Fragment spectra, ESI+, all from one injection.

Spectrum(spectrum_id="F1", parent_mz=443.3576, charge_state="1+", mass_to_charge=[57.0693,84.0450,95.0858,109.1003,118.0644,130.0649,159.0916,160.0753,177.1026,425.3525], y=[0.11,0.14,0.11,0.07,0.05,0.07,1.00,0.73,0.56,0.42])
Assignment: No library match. Formula candidates: C23H47N4O4+ (80% of fragment height). Small ions: 130.0649 C9H8N+, 95.0858 C7H11+, 84.0450 C4H6NO+, 57.0693 C4H9+. Elutes at 5.9 min.

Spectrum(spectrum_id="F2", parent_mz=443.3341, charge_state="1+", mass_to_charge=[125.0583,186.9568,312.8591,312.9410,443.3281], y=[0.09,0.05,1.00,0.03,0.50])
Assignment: Best ion formula, uncertain: C23H48NaO6+. A better scan would help confirm this. Some main peaks are unassigned, so the spectrum may be mixed. Elutes at 6.5 min.

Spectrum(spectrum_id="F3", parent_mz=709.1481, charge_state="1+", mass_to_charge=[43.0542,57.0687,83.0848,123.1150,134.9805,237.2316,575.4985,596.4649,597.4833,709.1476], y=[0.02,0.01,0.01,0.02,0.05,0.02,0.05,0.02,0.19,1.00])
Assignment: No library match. Formula: undetermined. Small ions: 83.0848 C6H11+, 57.0687 C4H9+, 43.0542 C3H7+. Elutes at 5.6 min.

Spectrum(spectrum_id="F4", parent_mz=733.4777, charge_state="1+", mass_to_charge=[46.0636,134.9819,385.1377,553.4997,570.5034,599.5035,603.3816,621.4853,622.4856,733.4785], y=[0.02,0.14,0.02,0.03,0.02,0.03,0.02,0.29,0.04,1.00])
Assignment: Composition C40H71NaO8P+; not identified further. Elutes at 5.8 min.

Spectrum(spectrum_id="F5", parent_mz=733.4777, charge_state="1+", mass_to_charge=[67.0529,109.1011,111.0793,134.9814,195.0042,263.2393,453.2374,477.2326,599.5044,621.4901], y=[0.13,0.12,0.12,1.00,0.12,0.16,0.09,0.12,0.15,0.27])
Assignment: Best ion formula, uncertain: C40H71NaO8P+. Elutes at 6.2 min.
Peak formulas, by exact mass: m/z 599.5044 C39H67O4+; m/z 134.9814 CH5NaO4P+; m/z 111.0793 C7H11O+; m/z 109.1011 C8H13+; m/z 67.0529 C5H7+
Candidates for C40H71O8P [M+Na]+, with the chance of each: CCC=CCC=CCC=CCC=CCCC(=O)OC(COC(=O)CCCCCCCCCCCCCCCCCCC)COP(=O)(O)OC 0.30; CCCCCC=CCC=CCC=CCC=CCCCC(=O)OC(COC(=O)CCCCCCCCCCCCCCC)COP(=O)(O)CO 0.06; not listed 0.64

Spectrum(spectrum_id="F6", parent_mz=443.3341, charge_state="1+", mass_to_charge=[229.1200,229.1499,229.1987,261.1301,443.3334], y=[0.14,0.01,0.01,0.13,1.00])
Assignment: Best ion formula, uncertain: C23H48NaO6+. A better scan would help confirm this. Elutes at 6.4 min.
Peak formulas, by exact mass: m/z 443.3334 C23H48NaO6+ precursor; m/z 261.1301 C10H22NaO6+
Candidates for C23H48O6 [M+Na]+, with the chance of each: 2-[2-[2-[2-(2-tridecoxyethoxy)ethoxy]ethoxy]ethoxy]ethanol, CCCCCCCCCCCCCOCCOCCOCCOCCOCCO 0.12; CC(C)CCCCCCCCCCOCCOCCOCCOCCOCCO 0.06; CC(C)CC(C)CCCC(C)CCOCCOCCOCCOCCOCCO 0.04; CC(C)CC(C)CC(C)CC(C)COCCOCCOCCOCCOCCO 0.03; CCC(CCCCCCOCCOCCOCCOCCOCCO)CC(C)C 0.03; not listed 0.72

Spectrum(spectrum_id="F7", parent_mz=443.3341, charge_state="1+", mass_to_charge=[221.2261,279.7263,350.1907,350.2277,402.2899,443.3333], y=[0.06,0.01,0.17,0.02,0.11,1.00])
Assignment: Best ion formula, uncertain: C23H48NaO6+. A better scan would help confirm this. Elutes at 6.2 min.

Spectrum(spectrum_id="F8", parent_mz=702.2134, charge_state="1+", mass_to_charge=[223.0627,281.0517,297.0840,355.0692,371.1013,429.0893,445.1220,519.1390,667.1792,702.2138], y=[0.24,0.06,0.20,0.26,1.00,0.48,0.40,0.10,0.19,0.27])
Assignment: Reads as siloxane background ion. Elutes at 6.5 min.

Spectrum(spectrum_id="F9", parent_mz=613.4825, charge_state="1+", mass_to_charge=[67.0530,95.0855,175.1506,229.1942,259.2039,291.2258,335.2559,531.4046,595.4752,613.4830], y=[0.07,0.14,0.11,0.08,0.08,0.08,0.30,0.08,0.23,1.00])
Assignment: Ion C39H65O5+, likely [M+H]+ of C39H64O5; structure open. Elutes at 5.6 min.
Peak formulas, by exact mass: m/z 613.4830 C39H65O5+ precursor; m/z 531.4046 C33H55O5+ loss of C6H10; m/z 335.2559 C21H35O3+; m/z 259.2039 C18H27O+; m/z 229.1942 C17H25+; m/z 95.0855 C7H11+; m/z 67.0530 C5H7+

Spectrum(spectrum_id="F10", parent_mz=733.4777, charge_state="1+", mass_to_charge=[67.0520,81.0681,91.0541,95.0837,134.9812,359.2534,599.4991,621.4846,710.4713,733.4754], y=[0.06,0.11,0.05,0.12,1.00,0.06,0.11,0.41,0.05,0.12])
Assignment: Ion C40H71NaO8P+, likely [M+Na]+ of C40H71O8P; structure open. Elutes at 6.4 min.
Peak formulas, by exact mass: m/z 733.4754 C40H71NaO8P+ precursor; m/z 359.2534 C21H36NaO3+; m/z 134.9812 CH5NaO4P+; m/z 91.0541 C7H7+
Candidates for C40H71O8P [M+Na]+, with the chance of each: CCCCCC=CCC=CCCCCCCCC(=O)OCC(COP(=O)(O)OC)OC(=O)CCCCCCCC=CCC=CCCCCC 0.30; CCC=CCC=CCC=CCCCCCCCCCC(=O)OC(COC(=O)CCCCCCCC=CCCCCCC)COP(=O)(O)OC 0.04; not listed 0.66

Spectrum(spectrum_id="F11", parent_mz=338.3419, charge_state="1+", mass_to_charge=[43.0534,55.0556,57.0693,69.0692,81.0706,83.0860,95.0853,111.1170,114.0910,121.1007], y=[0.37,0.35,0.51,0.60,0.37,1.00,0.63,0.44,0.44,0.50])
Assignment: Probably FA 22:1 amide, C22H43NO, as [M+H]+. Elutes at 6.0 min.
Peak formulas, by exact mass: m/z 121.1007 C9H13+; m/z 114.0910 C6H12NO+; m/z 111.1170 C8H15+; m/z 95.0853 C7H11+; m/z 83.0860 C6H11+; m/z 81.0706 C6H9+; m/z 69.0692 C5H9+; m/z 57.0693 C4H9+; m/z 43.0534 C3H7+

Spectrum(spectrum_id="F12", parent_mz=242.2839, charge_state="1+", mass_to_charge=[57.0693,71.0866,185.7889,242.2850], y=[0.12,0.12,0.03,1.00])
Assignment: Composition C16H36N+; not identified further. A better scan would help confirm this. Elutes at 5.6 min.

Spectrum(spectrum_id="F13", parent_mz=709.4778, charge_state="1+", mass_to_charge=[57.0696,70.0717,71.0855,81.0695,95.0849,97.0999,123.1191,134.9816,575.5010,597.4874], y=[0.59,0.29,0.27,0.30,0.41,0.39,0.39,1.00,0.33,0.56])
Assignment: A weak lead: PA 35:2, C38H71O8P, [M+Na]+. Elutes at 5.6 min.
Peak formulas, by exact mass: m/z 134.9816 CH5NaO4P+; m/z 97.0999 C7H13+; m/z 95.0849 C7H11+; m/z 81.0695 C6H9+; m/z 71.0855 C5H11+; m/z 57.0696 C4H9+

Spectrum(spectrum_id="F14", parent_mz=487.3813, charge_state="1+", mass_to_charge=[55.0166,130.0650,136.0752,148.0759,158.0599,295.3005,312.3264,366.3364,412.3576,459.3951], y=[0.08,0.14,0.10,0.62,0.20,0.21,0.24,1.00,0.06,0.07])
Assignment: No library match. Formula: undetermined. Small ions: 130.0650 C9H8N+, 55.0166 C3H3O+. Elutes at 6.3 min.

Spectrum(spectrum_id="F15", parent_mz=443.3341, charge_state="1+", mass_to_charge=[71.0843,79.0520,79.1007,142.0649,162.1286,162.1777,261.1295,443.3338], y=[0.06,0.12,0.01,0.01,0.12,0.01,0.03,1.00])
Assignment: Best ion formula, uncertain: C23H48NaO6+. A better scan would help confirm this. Elutes at 6.1 min.
Peak formulas, by exact mass: m/z 443.3338 C23H48NaO6+ precursor; m/z 261.1295 C10H22NaO6+; m/z 71.0843 C5H11+
Candidates for C23H48O6 [M+Na]+, with the chance of each: CCCCCCCCC(CCCC)OCCOCCOCCOCCOCCO 0.11; 2-[2-[2-[2-(2-tridecoxyethoxy)ethoxy]ethoxy]ethoxy]ethanol, CCCCCCCCCCCCCOCCOCCOCCOCCOCCO 0.06; CCCCCCCC(CCCCC)OCCOCCOCCOCCOCCO 0.05; CC(C)CCCCCCCCCCOCCOCCOCCOCCOCCO 0.03; CCCCCCCCCC(CCC)OCCOCCOCCOCCOCCO 0.03; not listed 0.72

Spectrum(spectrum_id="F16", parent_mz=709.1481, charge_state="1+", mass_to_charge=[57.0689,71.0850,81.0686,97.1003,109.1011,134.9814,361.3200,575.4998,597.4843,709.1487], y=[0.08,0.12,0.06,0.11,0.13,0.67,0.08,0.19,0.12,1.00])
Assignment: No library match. Formula: undetermined. Small ions: 109.1011 C8H13+, 97.1003 C7H13+, 71.0850 C5H11+, 57.0689 C4H9+. Elutes at 5.6 min.

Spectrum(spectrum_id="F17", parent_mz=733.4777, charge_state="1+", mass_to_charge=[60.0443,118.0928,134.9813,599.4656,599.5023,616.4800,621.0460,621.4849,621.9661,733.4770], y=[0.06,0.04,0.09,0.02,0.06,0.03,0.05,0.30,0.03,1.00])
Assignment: Best ion formula, uncertain: C42H70O8P+. Elutes at 6.4 min.
Peak formulas, by exact mass: m/z 733.4770 C42H70O8P+ precursor; m/z 621.4849 C41H65O4+; m/z 599.5023 C39H67O4+
Candidates for C42H69O8P [M+H]+, with the chance of each: CCC=CCC=CCC=CCC=CCCCCCCC(=O)OC(COC(=O)CCCCCCCC=CCC=CCC=CCC)COP(=O)(O)OC 0.10; CCC=CCC=CCC=CCC=CCCCCCCCCC(=O)OC(COC(=O)CCCCCC=CCC=CCC=CCC)COP(=O)(O)OC 0.08; CCC=CCC=CCC=CCC=CCCCCC(=O)OC(COC(=O)CCCCCCCCCC=CCC=CCC=CCC)COP(=O)(O)OC 0.08; CCC=CCC=CCC=CCC=CCC=CCCCCCC(=O)OC(COC(=O)CCCCCCCC=CCC=CCCC)COP(=O)(O)OC 0.07; not listed 0.67

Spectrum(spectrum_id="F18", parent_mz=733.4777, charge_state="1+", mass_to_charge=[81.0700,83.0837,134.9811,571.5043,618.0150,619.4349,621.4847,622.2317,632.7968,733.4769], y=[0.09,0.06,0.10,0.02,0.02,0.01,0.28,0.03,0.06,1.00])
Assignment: Best ion formula, uncertain: C42H70O8P+. Elutes at 6.4 min.
Peak formulas, by exact mass: m/z 733.4769 C42H70O8P+ precursor; m/z 621.4847 C41H65O4+; m/z 571.5043 C38H67O3+; m/z 81.0700 C6H9+
Candidates for C42H69O8P [M+H]+, with the chance of each: CCC=CCC=CCC=CCC=CCCCCCCC(=O)OC(COC(=O)CCCCCCCC=CCC=CCC=CCC)COP(=O)(O)OC 0.17; CCC=CCC=CCC=CCC=CCCCCC(=O)OC(COC(=O)CCCCCCCCCC=CCC=CCC=CCC)COP(=O)(O)OC 0.08; CCC=CCC=CCC=CCC=CCCCCCCCCC(=O)OC(COC(=O)CCCCCC=CCC=CCC=CCC)COP(=O)(O)OC 0.08; CCC=CCC=CCC=CCC=CCC=CCCCCCC(=O)OC(COC(=O)CCCCCCCC=CCC=CCCC)COP(=O)(O)OC 0.08; CCC=CCC=CCC=CCC=CCC=CCCCC(=O)OC(COC(=O)CCCCCCCC=CCC=CCCCCC)COP(=O)(O)OC 0.04; not listed 0.55

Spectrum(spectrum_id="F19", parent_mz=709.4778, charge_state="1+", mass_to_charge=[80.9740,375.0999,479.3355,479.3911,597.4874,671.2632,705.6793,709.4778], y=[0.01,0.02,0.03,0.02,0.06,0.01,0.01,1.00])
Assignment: Best ion formula, uncertain: C38H71NaO8P+. Elutes at 5.6 min.

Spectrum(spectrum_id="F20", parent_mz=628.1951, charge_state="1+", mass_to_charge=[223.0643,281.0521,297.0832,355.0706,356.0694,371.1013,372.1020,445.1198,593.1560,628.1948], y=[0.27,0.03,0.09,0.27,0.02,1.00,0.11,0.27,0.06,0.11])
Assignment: Reads as siloxane background ion. Elutes at 6.0 min.

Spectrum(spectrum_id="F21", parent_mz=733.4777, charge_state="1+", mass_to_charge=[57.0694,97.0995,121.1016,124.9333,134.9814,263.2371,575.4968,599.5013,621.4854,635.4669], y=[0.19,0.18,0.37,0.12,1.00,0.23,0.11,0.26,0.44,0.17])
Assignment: A weak lead: PA 37:4, C40H71O8P, [M+Na]+. Elutes at 6.2 min.
Peak formulas, by exact mass: m/z 263.2371 C18H31O+; m/z 134.9814 CH5NaO4P+; m/z 121.1016 C9H13+; m/z 57.0694 C4H9+

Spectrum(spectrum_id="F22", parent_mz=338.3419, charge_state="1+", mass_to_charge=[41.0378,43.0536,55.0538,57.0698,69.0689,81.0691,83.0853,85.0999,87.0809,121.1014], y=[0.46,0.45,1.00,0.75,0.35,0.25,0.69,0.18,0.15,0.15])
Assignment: Ion C22H44NO+, likely [M+H]+ of C22H43NO; structure open. Likely class: Fatty Acyls. Elutes at 6.0 min.
Peak formulas, by exact mass: m/z 121.1014 C9H13+; m/z 87.0809 C5H11O+; m/z 85.0999 C6H13+; m/z 83.0853 C6H11+; m/z 81.0691 C6H9+; m/z 69.0689 C5H9+; m/z 57.0698 C4H9+; m/z 55.0538 C4H7+; m/z 43.0536 C3H7+; m/z 41.0378 C3H5+

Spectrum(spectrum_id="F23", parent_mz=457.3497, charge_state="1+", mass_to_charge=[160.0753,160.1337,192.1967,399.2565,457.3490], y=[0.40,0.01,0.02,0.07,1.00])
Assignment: Best ion formula, uncertain: C24H50NaO6+. A better scan would help confirm this. Elutes at 6.2 min.

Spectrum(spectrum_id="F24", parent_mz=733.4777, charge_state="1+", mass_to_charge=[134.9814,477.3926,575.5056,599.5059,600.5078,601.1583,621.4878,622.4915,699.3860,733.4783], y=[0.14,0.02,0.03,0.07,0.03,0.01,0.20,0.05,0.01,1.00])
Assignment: Best ion formula, uncertain: C40H71NaO8P+. Likely class: Glycerophospholipids. Elutes at 6.2 min.
Peak formulas, by exact mass: m/z 733.4783 C40H71NaO8P+ precursor; m/z 599.5059 C39H67O4+; m/z 575.5056 C37H67O4+; m/z 134.9814 CH5NaO4P+

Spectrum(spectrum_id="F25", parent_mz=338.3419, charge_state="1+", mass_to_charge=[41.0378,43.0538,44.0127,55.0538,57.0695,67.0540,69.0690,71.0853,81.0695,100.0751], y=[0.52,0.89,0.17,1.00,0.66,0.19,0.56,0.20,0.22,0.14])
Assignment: Ion C22H44NO+, likely [M+H]+ of C22H43NO; structure open. Likely class: Fatty Acyls. Elutes at 6.0 min.
Peak formulas, by exact mass: m/z 100.0751 C5H10NO+; m/z 81.0695 C6H9+; m/z 71.0853 C5H11+; m/z 69.0690 C5H9+; m/z 67.0540 C5H7+; m/z 57.0695 C4H9+; m/z 55.0538 C4H7+; m/z 44.0127 CH2NO+; m/z 43.0538 C3H7+; m/z 41.0378 C3H5+

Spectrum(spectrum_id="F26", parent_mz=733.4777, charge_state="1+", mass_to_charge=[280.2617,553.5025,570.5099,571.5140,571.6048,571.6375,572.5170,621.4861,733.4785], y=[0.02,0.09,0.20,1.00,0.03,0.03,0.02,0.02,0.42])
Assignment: Best ion formula, uncertain: C40H71NaO8P+. A better scan would help confirm this. Elutes at 5.7 min.

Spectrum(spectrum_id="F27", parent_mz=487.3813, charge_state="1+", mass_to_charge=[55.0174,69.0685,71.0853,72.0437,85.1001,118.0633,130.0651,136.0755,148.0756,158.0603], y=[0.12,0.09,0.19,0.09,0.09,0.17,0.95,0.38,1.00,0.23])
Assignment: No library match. Formula: undetermined. Small ions: 130.0651 C9H8N+, 85.1001 C6H13+, 72.0437 C3H6NO+, 71.0853 C5H11+, 69.0685 C5H9+, 55.0174 C3H3O+. Commonly read as 130.0651 (indole methylene), though other structures fit. Elutes at 6.3 min.

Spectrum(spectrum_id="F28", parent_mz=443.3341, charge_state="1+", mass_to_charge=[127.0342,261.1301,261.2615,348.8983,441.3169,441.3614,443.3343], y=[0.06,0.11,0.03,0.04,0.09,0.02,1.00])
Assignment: Best ion formula, uncertain: C23H48NaO6+. A better scan would help confirm this. Elutes at 6.1 min.

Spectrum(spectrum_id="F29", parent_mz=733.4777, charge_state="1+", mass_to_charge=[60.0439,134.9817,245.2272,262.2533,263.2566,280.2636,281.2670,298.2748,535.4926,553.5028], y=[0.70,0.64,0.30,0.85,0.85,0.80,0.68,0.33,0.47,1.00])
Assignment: Best ion formula, uncertain: C40H71NaO8P+. A better scan would help confirm this. Elutes at 5.7 min.

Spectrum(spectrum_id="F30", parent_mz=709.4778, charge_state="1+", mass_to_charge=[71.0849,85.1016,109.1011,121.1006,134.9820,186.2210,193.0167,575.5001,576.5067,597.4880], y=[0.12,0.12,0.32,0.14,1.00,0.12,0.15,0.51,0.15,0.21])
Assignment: [M+Na]+ of C38H71O8P; probably CCCCCC=CCC=CCCCCCCCC(=O)OC(COC(=O)CCCCCCCCCCCCCCC)COP(=O)(O)OC or a near isomer. Elutes at 6.1 min.
Peak formulas, by exact mass: m/z 134.9820 CH5NaO4P+; m/z 121.1006 C9H13+; m/z 109.1011 C8H13+; m/z 85.1016 C6H13+; m/z 71.0849 C5H11+
Candidates for C38H71O8P [M+Na]+, with the chance of each: CCCCCC=CCC=CCCCCCCCC(=O)OC(COC(=O)CCCCCCCCCCCCCCC)COP(=O)(O)OC 0.14; CCCCC=CCC=CCCCCCCCC(=O)OC(COC(=O)CCCCCCCCCCCCCCCC)COP(=O)(O)OC 0.09; CCCCCC=CCC=CCCCCCCCCCC(=O)OC(COC(=O)CCCCCCCCCCCCC)COP(=O)(O)OC 0.07; CCCC=CCC=CCCCCCCCC(=O)OC(COC(=O)CCCCCCCCCCCCCCCCC)COP(=O)(O)OC 0.07; CCCCCCC=CCC=CCCCCCCCC(=O)OC(COC(=O)CCCCCCCCCCCCCC)COP(=O)(O)OC 0.07; not listed 0.56

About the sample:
Source: Thapsia garganica
Preparation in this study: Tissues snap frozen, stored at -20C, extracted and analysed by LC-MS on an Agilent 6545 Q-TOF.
Study: Thapsia Chemical Defense
Keywords: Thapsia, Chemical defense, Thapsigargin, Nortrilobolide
